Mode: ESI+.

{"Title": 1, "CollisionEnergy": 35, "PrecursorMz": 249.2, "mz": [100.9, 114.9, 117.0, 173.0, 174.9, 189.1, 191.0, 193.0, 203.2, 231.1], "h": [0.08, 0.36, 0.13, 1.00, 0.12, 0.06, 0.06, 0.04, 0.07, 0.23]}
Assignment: Best ion formula, uncertain: C13H29O4+. This spectrum alone may not be enough to confirm it. Retention time: 74.8 min.

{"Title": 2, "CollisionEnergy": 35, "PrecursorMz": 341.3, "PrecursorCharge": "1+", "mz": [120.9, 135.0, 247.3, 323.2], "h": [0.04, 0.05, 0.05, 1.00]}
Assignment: Best ion formula, uncertain: C23H33O2+. This spectrum alone may not be enough to confirm it. Retention time: 75.2 min.

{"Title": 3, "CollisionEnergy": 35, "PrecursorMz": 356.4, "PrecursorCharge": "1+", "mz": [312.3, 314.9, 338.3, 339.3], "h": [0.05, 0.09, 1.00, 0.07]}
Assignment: Best ion formula, uncertain: C22H46NO2+. This spectrum alone may not be enough to confirm it. Retention time: 75.5 min.

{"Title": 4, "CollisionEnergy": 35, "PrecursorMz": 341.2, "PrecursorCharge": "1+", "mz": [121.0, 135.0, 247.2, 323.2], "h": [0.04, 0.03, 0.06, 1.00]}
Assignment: Best ion formula, uncertain: C23H33O2+. This spectrum alone may not be enough to confirm it. Retention time: 76.0 min.

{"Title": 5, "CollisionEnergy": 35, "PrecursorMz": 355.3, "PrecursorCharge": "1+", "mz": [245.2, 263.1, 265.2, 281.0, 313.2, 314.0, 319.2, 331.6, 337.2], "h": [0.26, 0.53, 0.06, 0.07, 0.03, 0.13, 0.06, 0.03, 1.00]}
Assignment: Best ion formula, uncertain: C21H39O4+. This spectrum alone may not be enough to confirm it. Retention time: 76.3 min.

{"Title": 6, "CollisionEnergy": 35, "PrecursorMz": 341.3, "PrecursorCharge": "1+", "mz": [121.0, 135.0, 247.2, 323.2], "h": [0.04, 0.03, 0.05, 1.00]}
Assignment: Best ion formula, uncertain: C23H33O2+. This spectrum alone may not be enough to confirm it. Retention time: 76.6 min.

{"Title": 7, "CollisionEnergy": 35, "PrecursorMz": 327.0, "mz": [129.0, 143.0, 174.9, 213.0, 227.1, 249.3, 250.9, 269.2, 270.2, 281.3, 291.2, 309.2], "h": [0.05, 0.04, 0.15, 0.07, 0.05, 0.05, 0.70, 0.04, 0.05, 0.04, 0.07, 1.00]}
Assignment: Best ion formula, uncertain: C9H19Cl3O4P+. This spectrum alone may not be enough to confirm it. The spectrum may be mixed. Retention time: 77.2 min.

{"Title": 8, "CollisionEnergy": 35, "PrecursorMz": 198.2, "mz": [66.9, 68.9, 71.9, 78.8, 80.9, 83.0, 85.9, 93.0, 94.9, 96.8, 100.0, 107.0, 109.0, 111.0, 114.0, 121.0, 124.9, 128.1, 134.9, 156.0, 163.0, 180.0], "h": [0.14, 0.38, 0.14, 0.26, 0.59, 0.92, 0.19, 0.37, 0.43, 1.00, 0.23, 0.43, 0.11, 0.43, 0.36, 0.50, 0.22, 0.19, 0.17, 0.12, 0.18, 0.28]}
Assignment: Best ion formula, uncertain: C12H24NO+. This spectrum alone may not be enough to confirm it. Retention time: 77.2 min.

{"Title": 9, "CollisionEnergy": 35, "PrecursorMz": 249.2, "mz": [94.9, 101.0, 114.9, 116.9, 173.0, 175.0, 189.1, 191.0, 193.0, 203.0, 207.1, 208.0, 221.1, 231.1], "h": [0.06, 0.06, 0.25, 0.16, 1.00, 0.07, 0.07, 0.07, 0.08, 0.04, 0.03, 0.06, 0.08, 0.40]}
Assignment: Best ion formula, uncertain: C13H29O4+. This spectrum alone may not be enough to confirm it. Retention time: 77.5 min.

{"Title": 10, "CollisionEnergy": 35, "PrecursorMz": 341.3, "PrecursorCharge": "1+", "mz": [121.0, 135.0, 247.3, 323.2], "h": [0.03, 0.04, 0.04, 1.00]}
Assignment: Best ion formula, uncertain: C23H33O2+. This spectrum alone may not be enough to confirm it. Retention time: 77.6 min.

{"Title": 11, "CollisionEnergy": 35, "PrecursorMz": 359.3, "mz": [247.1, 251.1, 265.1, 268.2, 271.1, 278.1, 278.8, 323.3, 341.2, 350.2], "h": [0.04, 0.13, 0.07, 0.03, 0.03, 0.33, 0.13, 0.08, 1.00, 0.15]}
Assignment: Best ion formula, uncertain: C23H35O3+. This spectrum alone may not be enough to confirm it. Retention time: 77.8 min.

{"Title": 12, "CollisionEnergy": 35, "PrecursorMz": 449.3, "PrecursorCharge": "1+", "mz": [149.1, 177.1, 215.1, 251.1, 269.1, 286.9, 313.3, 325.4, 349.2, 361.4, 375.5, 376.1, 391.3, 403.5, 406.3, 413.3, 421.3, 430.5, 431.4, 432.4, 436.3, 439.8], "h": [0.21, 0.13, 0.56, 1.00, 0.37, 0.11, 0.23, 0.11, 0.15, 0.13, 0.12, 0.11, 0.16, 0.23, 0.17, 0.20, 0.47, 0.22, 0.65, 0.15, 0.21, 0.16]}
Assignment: Best ion formula, uncertain: C25H37O7+. This spectrum alone may not be enough to confirm it. Retention time: 78.0 min.

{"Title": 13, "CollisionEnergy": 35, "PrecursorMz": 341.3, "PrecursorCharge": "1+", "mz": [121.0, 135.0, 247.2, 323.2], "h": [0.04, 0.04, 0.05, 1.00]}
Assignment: Best ion formula, uncertain: C23H33O2+. This spectrum alone may not be enough to confirm it. Retention time: 78.1 min.

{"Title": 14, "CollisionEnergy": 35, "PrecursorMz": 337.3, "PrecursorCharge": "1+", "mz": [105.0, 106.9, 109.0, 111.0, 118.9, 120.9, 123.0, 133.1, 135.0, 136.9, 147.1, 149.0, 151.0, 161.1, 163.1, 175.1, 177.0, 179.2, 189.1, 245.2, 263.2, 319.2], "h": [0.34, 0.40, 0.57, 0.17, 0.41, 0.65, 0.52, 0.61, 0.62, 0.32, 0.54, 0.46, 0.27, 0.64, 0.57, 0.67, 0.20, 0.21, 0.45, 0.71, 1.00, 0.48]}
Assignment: Best ion formula, uncertain: C21H37O3+. This spectrum alone may not be enough to confirm it. Retention time: 78.6 min.

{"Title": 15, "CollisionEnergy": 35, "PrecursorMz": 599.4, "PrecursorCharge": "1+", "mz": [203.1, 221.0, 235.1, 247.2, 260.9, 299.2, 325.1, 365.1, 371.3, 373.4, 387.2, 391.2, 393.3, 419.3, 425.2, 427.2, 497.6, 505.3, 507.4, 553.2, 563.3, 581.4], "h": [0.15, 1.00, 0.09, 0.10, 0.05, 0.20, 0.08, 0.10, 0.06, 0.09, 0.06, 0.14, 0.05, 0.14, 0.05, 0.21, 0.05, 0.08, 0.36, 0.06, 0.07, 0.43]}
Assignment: Best ion formula, uncertain: C40H55O4+. This spectrum alone may not be enough to confirm it. Retention time: 78.8 min.

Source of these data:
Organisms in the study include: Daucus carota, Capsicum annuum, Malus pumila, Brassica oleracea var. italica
Mass spectrometer: LTQ-FT (Thermo Fisher Scientific)
Sample metadata: tissue: fruit; organism: Capsicum annuum; isolate: KDRI2022_SE62_KP008
Data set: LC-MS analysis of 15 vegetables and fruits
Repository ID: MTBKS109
